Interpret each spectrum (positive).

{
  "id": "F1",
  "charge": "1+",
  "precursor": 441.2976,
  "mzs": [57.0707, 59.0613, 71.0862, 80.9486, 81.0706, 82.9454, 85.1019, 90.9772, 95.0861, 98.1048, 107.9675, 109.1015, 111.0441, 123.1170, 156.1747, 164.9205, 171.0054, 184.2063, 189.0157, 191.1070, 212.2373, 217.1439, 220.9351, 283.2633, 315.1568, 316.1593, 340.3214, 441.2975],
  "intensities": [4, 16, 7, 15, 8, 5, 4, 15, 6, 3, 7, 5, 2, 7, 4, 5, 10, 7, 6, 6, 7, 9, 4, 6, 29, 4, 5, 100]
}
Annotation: Likely formula C26H42O4 ([M+Na]+, ion C26H42NaO4+). Likely class: Benzene and substituted derivatives. Estimated probability 0.74. RT 6.4 min.
Possible structures for C26H42O4 [M+Na]+ (probability): Diisononyl phthalate, CC(C)CCCCCCOC(=O)c1ccccc1C(=O)OCCCCCCC(C)C (38%); Bis(3,5,5-trimethylhexyl) phthalate, CC(CCOC(=O)c1ccccc1C(=O)OCCC(C)CC(C)(C)C)CC(C)(C)C (7%); bis(2-ethylheptyl) benzene-1,2-dicarboxylate, CCCCCC(CC)COC(=O)c1ccccc1C(=O)OCC(CC)CCCCC (4%); not listed (51%)
Annotated peaks: 57.0707: C4H9+; 71.0862: C5H11+; 81.0706: C6H9+; 85.1019: C6H13+; 95.0861: C7H11+; 109.1015: C8H13+; 111.0441: C6H7O2+; 189.0157: C8H6NaO4+; 191.1070: C12H15O2+; 217.1439: C11H21O4+; 283.2633: C18H35O2+; 315.1568: C17H24NaO4+; 441.2975: C26H42NaO4+ (precursor)

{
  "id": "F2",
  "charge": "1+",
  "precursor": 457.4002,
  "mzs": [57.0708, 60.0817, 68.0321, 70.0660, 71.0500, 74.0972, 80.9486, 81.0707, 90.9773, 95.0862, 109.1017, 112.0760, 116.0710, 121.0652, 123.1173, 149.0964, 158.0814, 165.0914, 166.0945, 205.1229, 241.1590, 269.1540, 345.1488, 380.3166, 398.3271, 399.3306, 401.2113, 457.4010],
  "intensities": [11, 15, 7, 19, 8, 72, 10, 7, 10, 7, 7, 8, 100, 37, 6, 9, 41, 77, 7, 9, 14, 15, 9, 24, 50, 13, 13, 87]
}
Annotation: Ion formula probably C26H53N2O4+. Another ion of the same compound would help confirm this. Estimated probability 0.67. RT 6.4 min.
Annotated peaks: 57.0708: C4H9+; 60.0817: C3H10N+; 70.0660: C4H8N+; 71.0500: C4H7O+; 74.0972: C4H12N+; 81.0707: C6H9+; 95.0862: C7H11+; 109.1017: C8H13+; 112.0760: C6H10NO+; 116.0710: C5H10NO2+; 121.0652: C8H9O+; 149.0964: C10H13O+; 158.0814: C7H12NO3+; 165.0914: C10H13O2+; 205.1229: C13H17O2+; 241.1590: C17H21O+; 380.3166: C23H42NO3+ loss of C3H11NO; 398.3271: C23H44NO4+ loss of C3H9N; 457.4010: C26H53N2O4+ (precursor)

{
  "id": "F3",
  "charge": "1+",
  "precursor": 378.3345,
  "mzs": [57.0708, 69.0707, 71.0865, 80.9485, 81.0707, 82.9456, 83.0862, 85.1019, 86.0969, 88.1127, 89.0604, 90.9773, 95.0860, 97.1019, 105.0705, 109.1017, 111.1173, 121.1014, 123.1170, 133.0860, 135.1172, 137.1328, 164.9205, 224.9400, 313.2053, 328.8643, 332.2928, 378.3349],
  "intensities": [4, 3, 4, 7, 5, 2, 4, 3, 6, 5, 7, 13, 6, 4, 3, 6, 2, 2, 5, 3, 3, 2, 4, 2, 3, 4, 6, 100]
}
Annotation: Mass differences fit C2H6O to 332.2928. Low-mass fragments fit 137.1328 C10H17+, 135.1172 C10H15+, 121.1014 C9H13+, 111.1173 C8H15+, 109.1017 C8H13+, 105.0705 C8H9+, 97.1019 C7H13+, 95.0860 C7H11+, 89.0604 C4H9O2+, 88.1127 C5H14N+, 86.0969 C5H12N+, 85.1019 C6H13+, 83.0862 C6H11+, 81.0707 C6H9+, 71.0865 C5H11+, 69.0707 C5H9+, 57.0708 C4H9+. No confident formula. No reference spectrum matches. RT 6.3 min.

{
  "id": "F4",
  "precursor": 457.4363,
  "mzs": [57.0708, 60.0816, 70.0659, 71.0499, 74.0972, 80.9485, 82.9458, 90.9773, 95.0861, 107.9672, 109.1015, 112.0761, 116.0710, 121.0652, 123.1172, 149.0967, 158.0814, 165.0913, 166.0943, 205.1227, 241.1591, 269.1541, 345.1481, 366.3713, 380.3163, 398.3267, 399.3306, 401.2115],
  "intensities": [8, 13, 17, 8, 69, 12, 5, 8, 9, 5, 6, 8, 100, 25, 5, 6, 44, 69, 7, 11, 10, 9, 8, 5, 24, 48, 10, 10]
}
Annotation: Low-mass fragments fit 149.0967 C10H13O+, 121.0652 C8H9O+, 116.0710 C5H10NO2+, 112.0761 C6H10NO+, 109.1015 C8H13+, 95.0861 C7H11+, 74.0972 C4H12N+, 71.0499 C4H7O+, 70.0659 C4H8N+, 60.0816 C3H10N+, 57.0708 C4H9+. Tentative formulas, best first: C27H57N2O3+ (67% of fragment height). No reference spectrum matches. RT 6.4 min.

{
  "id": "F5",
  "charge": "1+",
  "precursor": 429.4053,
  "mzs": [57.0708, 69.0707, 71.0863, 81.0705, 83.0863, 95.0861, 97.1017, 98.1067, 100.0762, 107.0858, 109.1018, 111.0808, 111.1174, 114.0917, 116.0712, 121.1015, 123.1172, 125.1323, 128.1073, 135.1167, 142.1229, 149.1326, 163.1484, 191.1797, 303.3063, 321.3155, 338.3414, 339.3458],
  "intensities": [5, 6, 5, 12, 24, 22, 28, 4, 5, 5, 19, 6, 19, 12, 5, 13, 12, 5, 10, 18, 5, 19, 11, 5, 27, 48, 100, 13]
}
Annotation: Ion formula probably C25H53N2O3+. This scan alone may not settle the call. Estimated probability 0.74. RT 6.3 min.
Annotated peaks: 57.0708: C4H9+; 69.0707: C5H9+; 71.0863: C5H11+; 81.0705: C6H9+; 83.0863: C6H11+; 95.0861: C7H11+; 97.1017: C7H13+; 100.0762: C5H10NO+; 107.0858: C8H11+; 109.1018: C8H13+; 111.0808: C7H11O+; 111.1174: C8H15+; 114.0917: C6H12NO+; 116.0712: C5H10NO2+; 121.1015: C9H13+; 125.1323: C9H17+; 128.1073: C7H14NO+; 135.1167: C10H15+; 142.1229: C8H16NO+; 149.1326: C11H17+; 163.1484: C12H19+; 191.1797: C14H23+; 303.3063: C22H39+; 321.3155: C22H41O+; 338.3414: C22H44NO+ loss of C3H9NO2

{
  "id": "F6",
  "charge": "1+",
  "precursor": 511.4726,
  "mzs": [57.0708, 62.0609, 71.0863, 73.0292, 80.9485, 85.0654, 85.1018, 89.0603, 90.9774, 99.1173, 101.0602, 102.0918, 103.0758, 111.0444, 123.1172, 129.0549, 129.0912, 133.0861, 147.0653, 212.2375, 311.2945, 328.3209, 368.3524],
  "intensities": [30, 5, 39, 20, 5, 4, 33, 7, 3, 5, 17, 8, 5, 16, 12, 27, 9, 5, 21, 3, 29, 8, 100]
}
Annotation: Ion formula C32H63O4+; adduct and structure open. Likely class: Fatty Acyls. This scan alone may not settle the call. Estimated probability 0.96. RT 6.2 min.
Annotated peaks: 57.0708: C4H9+; 71.0863: C5H11+; 73.0292: C3H5O2+; 85.0654: C5H9O+; 85.1018: C6H13+; 99.1173: C7H15+; 101.0602: C5H9O2+; 103.0758: C5H11O2+; 111.0444: C6H7O2+; 129.0549: C6H9O3+; 129.0912: C7H13O2+; 147.0653: C6H11O4+; 311.2945: C20H39O2+

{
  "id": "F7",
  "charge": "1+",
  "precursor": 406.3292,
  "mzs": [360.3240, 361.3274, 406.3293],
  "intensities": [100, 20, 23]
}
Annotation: Ion formula probably C23H45NNaO3+. Estimated probability 0.78. RT 6.2 min.
Possible structures for C23H45NO3 [M+Na]+ (probability): Serinolamide A, CCCCCCCCCCCCCC=CCCC(=O)N(C)C(CO)COC (26%); 11-(dodecanoylamino)undecanoic acid, CCCCCCCCCCCC(=O)NCCCCCCCCCCC(=O)O (3%); not listed (71%)
Annotated peaks: 360.3240: C22H43NNaO+ loss of CH2O2; 406.3293: C23H45NNaO3+ (precursor)

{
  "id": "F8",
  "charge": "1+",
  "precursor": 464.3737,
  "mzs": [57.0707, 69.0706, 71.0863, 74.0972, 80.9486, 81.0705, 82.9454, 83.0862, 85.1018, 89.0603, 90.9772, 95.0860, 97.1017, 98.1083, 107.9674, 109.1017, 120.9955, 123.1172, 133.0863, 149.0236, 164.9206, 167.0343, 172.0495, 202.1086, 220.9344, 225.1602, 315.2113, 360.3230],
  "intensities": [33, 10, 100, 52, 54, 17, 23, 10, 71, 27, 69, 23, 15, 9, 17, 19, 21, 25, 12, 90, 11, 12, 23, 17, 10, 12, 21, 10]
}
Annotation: Ion formula probably C28H50NO4+. Estimated probability 0.86. RT 6.2 min.
Annotated peaks: 57.0707: C4H9+; 69.0706: C5H9+; 71.0863: C5H11+; 81.0705: C6H9+; 83.0862: C6H11+; 85.1018: C6H13+; 95.0860: C7H11+; 97.1017: C7H13+; 109.1017: C8H13+; 149.0236: C8H5O3+; 167.0343: C8H7O4+; 202.1086: C9H16NO4+

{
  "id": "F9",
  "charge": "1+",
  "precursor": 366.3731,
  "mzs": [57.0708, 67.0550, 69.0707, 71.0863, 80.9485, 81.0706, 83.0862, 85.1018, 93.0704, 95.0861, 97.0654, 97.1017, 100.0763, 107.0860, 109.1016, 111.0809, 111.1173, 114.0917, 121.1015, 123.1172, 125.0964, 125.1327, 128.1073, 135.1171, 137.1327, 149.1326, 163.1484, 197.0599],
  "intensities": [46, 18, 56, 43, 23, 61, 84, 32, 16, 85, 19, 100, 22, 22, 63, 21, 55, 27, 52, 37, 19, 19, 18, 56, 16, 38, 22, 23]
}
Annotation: Likely formula C24H47NO ([M+H]+, ion C24H48NO+). Likely class: Fatty Acyls. Estimated probability 0.93. RT 6.4 min.
Annotated peaks: 57.0708: C4H9+; 67.0550: C5H7+; 69.0707: C5H9+; 71.0863: C5H11+; 81.0706: C6H9+; 83.0862: C6H11+; 85.1018: C6H13+; 93.0704: C7H9+; 95.0861: C7H11+; 97.0654: C6H9O+; 97.1017: C7H13+; 100.0763: C5H10NO+; 107.0860: C8H11+; 109.1016: C8H13+; 111.0809: C7H11O+; 111.1173: C8H15+; 114.0917: C6H12NO+; 121.1015: C9H13+; 125.0964: C8H13O+; 125.1327: C9H17+; 128.1073: C7H14NO+; 135.1171: C10H15+; 137.1327: C10H17+; 149.1326: C11H17+; 163.1484: C12H19+

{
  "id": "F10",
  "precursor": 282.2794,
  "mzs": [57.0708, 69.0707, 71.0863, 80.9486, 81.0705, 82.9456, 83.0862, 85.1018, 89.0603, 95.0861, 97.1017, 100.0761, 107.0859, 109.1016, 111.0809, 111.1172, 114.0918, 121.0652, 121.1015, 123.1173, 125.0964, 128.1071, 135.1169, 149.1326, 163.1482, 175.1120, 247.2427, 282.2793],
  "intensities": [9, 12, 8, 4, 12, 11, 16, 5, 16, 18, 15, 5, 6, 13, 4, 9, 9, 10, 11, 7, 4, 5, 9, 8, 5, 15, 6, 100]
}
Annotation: Ion formula C18H36NO+; adduct and structure open. Estimated probability 0.97. RT 6.3 min.
Annotated peaks: 57.0708: C4H9+; 69.0707: C5H9+; 71.0863: C5H11+; 81.0705: C6H9+; 83.0862: C6H11+; 85.1018: C6H13+; 95.0861: C7H11+; 97.1017: C7H13+; 100.0761: C5H10NO+; 107.0859: C8H11+; 109.1016: C8H13+; 111.0809: C7H11O+; 111.1172: C8H15+; 114.0918: C6H12NO+; 121.1015: C9H13+; 125.0964: C8H13O+; 128.1071: C7H14NO+; 135.1169: C10H15+; 149.1326: C11H17+; 247.2427: C18H31+ loss of H2O + NH3; 282.2793: C18H36NO+ (precursor)

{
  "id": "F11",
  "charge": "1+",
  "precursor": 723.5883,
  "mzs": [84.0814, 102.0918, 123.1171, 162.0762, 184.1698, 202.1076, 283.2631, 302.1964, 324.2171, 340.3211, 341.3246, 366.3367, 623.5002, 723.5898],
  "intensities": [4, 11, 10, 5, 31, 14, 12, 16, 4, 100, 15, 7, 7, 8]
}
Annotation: Ion formula probably C42H79N2O7+. Estimated probability 0.62. RT 6.2 min.
Annotated peaks: 84.0814: C5H10N+; 102.0918: C5H12NO+; 162.0762: C6H12NO4+; 184.1698: C11H22NO+; 202.1076: C9H16NO4+; 283.2631: C18H35O2+; 302.1964: C15H28NO5+; 324.2171: C18H30NO4+; 340.3211: C21H42NO2+; 366.3367: C23H44NO2+; 623.5002: C36H67N2O6+; 723.5898: C42H79N2O7+ (precursor)

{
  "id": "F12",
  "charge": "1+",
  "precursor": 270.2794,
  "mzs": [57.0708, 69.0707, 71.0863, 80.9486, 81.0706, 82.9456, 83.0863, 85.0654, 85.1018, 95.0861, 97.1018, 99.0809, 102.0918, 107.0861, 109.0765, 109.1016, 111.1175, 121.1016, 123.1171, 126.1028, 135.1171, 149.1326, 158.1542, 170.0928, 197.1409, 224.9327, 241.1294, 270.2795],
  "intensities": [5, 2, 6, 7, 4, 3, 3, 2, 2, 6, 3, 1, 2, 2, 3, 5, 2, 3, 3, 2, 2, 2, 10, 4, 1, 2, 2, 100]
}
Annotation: Ion formula probably C17H36NO+. Estimated probability 0.69. RT 6.2 min.
Annotated peaks: 57.0708: C4H9+; 69.0707: C5H9+; 71.0863: C5H11+; 81.0706: C6H9+; 83.0863: C6H11+; 85.0654: C5H9O+; 85.1018: C6H13+; 95.0861: C7H11+; 97.1018: C7H13+; 99.0809: C6H11O+; 102.0918: C5H12NO+; 107.0861: C8H11+; 109.1016: C8H13+; 111.1175: C8H15+; 121.1016: C9H13+; 135.1171: C10H15+; 158.1542: C9H20NO+; 270.2795: C17H36NO+ (precursor)

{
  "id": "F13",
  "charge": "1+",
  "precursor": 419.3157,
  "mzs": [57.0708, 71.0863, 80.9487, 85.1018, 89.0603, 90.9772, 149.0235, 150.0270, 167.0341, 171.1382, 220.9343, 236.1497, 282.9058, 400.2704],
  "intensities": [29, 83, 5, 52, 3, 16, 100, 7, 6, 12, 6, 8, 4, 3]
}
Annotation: Tentative formulas, best first: C26H43O4+ (60% of fragment height). The first would be C26H42O4 as [M+H]+. Assuming C26H43O4+: fragment formulas: 171.1382 C10H19O2+, 167.0341 C8H7O4+, 149.0235 C8H5O3+, 85.1018 C6H13+, 71.0863 C5H11+, 57.0708 C4H9+. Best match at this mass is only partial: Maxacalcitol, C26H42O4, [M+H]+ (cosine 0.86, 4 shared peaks). RT 6.3 min.

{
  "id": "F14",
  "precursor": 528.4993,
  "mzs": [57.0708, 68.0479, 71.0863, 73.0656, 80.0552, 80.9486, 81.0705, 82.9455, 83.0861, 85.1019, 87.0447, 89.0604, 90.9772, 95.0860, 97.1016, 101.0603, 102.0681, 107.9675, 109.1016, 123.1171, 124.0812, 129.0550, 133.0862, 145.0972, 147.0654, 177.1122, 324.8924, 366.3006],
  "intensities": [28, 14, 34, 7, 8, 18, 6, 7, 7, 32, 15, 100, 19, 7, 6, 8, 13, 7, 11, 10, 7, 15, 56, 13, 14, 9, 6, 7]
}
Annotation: Low-mass fragments fit 145.0972 C6H13N2O2+, 109.1016 C8H13+, 101.0603 C5H9O2+, 97.1016 C7H13+, 95.0860 C7H11+, 89.0604 C4H9O2+, 87.0447 C4H7O2+, 85.1019 C6H13+, 83.0861 C6H11+, 81.0705 C6H9+, 73.0656 C4H9O+, 71.0863 C5H11+, 57.0708 C4H9+. No confident formula. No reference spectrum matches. RT 6.3 min.

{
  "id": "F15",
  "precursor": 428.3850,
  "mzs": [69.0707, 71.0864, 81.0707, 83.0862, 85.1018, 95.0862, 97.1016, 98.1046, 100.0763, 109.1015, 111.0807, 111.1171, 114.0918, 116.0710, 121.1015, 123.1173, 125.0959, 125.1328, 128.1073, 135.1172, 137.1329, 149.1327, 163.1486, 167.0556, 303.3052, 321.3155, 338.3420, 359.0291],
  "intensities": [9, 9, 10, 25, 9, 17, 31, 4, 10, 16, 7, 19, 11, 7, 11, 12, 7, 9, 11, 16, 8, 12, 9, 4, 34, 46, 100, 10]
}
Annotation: Tentative formulas, best first: C24H50N3O3+ (96% of fragment height). The first would be C24H49N3O3 as [M+H]+. Assuming C24H50N3O3+: main product ions: 338.3420 C22H44NO+, 321.3155 C22H41O+, 303.3052 C22H39+, 163.1486 C12H19+, 149.1327 C11H17+, 137.1329 C10H17+, 135.1172 C10H15+, 128.1073 C7H14NO+, 125.1328 C9H17+, 125.0959 C8H13O+, 121.1015 C9H13+, 116.0710 C5H10NO2+, 114.0918 C6H12NO+, 111.1171 C8H15+, 111.0807 C7H11O+, 109.1015 C8H13+, 100.0763 C5H10NO+, 97.1016 C7H13+, 95.0862 C7H11+, 85.1018 C6H13+, 83.0862 C6H11+, 81.0707 C6H9+, 71.0864 C5H11+, 69.0707 C5H9+. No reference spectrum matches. RT 6.3 min.

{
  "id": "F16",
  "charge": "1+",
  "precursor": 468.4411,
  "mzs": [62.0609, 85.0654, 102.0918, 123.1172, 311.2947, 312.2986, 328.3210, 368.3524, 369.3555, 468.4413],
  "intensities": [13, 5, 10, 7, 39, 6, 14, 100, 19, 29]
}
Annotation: Likely CCCCCCCCCCCCCCCCCC(=O)OCCN1C(C)(C)CC(O)CC1(C)C or a close isomer (C29H57NO3, [M+H]+). Estimated probability 0.70. RT 6.1 min.
Possible structures for C29H57NO3 [M+H]+ (probability): CCCCCCCCCCCCCCCCCC(=O)OCCN1C(C)(C)CC(O)CC1(C)C (70%); not listed (30%)
Annotated peaks: 62.0609: C2H8NO+; 85.0654: C5H9O+; 102.0918: C5H12NO+; 311.2947: C20H39O2+; 328.3210: C20H42NO2+; 368.3524: C23H46NO2+; 468.4413: C29H58NO3+ (precursor)

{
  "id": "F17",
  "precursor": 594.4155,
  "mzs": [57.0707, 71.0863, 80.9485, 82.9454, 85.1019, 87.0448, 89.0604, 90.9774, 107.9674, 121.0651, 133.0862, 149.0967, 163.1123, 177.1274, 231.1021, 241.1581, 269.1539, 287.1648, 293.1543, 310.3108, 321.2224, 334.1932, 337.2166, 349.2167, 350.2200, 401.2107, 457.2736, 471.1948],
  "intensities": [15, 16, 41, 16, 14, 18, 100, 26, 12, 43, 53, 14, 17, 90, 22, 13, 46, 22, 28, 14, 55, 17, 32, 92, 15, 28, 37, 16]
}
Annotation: Low-mass fragments fit 163.1123 C11H15O+, 149.0967 C10H13O+, 121.0651 C8H9O+, 89.0604 C4H9O2+, 87.0448 C4H7O2+, 85.1019 C6H13+, 71.0863 C5H11+, 57.0707 C4H9+. No confident formula. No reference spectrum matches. RT 6.4 min.

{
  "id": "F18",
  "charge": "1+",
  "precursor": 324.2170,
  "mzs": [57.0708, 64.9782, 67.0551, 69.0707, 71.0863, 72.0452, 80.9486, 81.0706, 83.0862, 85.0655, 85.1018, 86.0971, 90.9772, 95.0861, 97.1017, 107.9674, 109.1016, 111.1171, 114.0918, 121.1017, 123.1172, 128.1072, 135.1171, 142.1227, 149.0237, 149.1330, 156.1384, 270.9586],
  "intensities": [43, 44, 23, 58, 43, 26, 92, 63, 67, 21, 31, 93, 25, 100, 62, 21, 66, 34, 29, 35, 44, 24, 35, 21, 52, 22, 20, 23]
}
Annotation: Ion formula probably C18H30NO4+. Estimated probability 0.60. RT 6.4 min.
Annotated peaks: 57.0708: C4H9+; 67.0551: C5H7+; 69.0707: C5H9+; 71.0863: C5H11+; 81.0706: C6H9+; 83.0862: C6H11+; 85.0655: C5H9O+; 85.1018: C6H13+; 95.0861: C7H11+; 97.1017: C7H13+; 109.1016: C8H13+; 111.1171: C8H15+; 121.1017: C9H13+; 135.1171: C10H15+; 149.0237: C8H5O3+; 149.1330: C11H17+; 156.1384: C9H18NO+

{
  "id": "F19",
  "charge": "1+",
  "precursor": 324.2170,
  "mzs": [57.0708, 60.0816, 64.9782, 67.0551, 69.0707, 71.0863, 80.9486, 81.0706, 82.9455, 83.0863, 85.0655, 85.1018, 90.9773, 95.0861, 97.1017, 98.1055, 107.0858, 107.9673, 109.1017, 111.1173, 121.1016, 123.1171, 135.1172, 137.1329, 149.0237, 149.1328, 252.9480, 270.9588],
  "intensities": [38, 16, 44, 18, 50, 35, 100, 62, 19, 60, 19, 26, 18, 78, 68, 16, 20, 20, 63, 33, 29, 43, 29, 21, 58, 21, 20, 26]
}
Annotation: Ion formula probably C18H30NO4+. Estimated probability 0.60. RT 6.2 min.
Annotated peaks: 57.0708: C4H9+; 67.0551: C5H7+; 69.0707: C5H9+; 71.0863: C5H11+; 81.0706: C6H9+; 83.0863: C6H11+; 85.0655: C5H9O+; 85.1018: C6H13+; 95.0861: C7H11+; 97.1017: C7H13+; 107.0858: C8H11+; 109.1017: C8H13+; 111.1173: C8H15+; 121.1016: C9H13+; 135.1172: C10H15+; 137.1329: C10H17+; 149.0237: C8H5O3+; 149.1328: C11H17+

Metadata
Source: Mus musculus
Instrument: Q Exactive Plus
Study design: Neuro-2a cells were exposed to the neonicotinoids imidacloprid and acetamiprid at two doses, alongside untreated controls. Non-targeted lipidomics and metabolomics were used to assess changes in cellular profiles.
Run details: treatment: imidacloprid; strain: Neuro-2a; material: cells
Project: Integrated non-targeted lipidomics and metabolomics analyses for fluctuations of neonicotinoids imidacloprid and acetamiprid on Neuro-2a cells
